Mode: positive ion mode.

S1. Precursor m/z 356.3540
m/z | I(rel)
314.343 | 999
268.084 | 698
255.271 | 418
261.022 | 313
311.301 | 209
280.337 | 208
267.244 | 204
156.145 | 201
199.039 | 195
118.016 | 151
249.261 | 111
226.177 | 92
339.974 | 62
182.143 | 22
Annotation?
Composition C22H46NO2+; not identified further. Some main peaks are unassigned, so the spectrum may be mixed. tR 1519 s.

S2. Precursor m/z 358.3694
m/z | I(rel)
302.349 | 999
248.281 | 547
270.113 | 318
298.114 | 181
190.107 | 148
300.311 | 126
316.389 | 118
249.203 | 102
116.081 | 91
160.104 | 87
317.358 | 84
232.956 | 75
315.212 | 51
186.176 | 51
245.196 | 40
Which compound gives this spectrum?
Tentative composition C22H48NO2+. Some main peaks are unassigned, so the spectrum may be mixed. tR 1521 s.

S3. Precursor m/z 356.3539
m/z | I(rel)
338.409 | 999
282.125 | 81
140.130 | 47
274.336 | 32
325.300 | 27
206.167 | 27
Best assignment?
Composition C22H46NO2+; not identified further. Some main peaks are unassigned, so the spectrum may be mixed. tR 1510 s.

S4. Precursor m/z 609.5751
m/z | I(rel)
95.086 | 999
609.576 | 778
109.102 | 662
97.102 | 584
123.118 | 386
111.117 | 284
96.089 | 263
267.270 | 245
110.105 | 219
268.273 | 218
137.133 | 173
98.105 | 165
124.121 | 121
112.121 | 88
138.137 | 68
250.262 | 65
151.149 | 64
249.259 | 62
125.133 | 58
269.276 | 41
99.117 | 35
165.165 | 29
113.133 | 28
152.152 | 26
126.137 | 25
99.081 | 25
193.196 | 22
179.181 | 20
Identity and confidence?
Low-mass fragments fit 151.149 C11H19+, 137.133 C10H17+, 125.133 C9H17+, 123.118 C9H15+, 111.117 C8H15+, 109.102 C8H13+, 97.102 C7H13+, 95.086 C7H11+. Ranked ion formulas (unconfirmed): C41H73N2O+ 0.34. tR 1515 s.

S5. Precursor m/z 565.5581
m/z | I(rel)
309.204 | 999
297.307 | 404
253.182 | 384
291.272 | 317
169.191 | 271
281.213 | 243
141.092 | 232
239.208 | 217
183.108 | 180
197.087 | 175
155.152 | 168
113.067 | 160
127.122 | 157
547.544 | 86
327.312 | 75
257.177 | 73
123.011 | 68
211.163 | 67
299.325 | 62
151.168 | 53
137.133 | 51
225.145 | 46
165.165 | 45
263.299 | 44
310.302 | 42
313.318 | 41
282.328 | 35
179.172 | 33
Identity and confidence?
Tentative composition C37H73O3+. Another ion of the same compound would help confirm this. Some main peaks are unassigned, so the spectrum may be mixed. tR 1517 s.

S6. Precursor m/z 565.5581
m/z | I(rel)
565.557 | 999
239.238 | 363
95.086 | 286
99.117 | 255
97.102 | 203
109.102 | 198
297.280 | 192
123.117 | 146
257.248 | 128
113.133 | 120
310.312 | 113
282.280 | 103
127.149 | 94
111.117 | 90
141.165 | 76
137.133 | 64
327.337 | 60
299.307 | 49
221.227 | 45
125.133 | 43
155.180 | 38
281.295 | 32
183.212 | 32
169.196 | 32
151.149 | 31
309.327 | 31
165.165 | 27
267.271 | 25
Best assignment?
Tentative composition C37H73O3+. Another ion of the same compound would help confirm this. Confidence 0.61. tR 1516 s.
Assigned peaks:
  565.557: precursor
  297.280: C19H37O2+
  257.248: C16H33O2+
  239.238: C16H31O+
  221.227: C16H29+
  183.212: C13H27+
  169.196: C12H25+
  165.165: C12H21+
  155.180: C11H23+
  151.149: C11H19+
  141.165: C10H21+
  137.133: C10H17+
  127.149: C9H19+
  125.133: C9H17+
  123.117: C9H15+
  113.133: C8H17+
  111.117: C8H15+
  109.102: C8H13+
  99.117: C7H15+
  97.102: C7H13+
  95.086: C7H11+

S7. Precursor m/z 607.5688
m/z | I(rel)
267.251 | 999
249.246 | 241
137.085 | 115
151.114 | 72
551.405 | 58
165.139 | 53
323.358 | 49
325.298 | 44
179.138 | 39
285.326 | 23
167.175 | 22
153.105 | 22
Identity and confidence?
Composition C39H75O4+; not identified further. This scan alone may not settle the call. Some main peaks are unassigned, so the spectrum may be mixed. tR 1512 s.

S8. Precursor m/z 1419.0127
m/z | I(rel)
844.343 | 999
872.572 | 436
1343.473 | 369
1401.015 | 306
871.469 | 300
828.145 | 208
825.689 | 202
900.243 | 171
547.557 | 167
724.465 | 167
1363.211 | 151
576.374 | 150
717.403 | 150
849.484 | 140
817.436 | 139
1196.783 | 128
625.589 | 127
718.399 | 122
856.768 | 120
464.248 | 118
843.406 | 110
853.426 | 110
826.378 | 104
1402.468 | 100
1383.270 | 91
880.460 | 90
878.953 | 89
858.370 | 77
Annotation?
Tentative composition C77H146NO17P2+. tR 1511 s.

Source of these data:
Species: Homo sapiens
Mass spectrometer: LTQ Orbitrap Velos
Run details: material: cells; time: 48 h; treatment: viral protein NSP2 plasmid; strain: HEK293T
Project: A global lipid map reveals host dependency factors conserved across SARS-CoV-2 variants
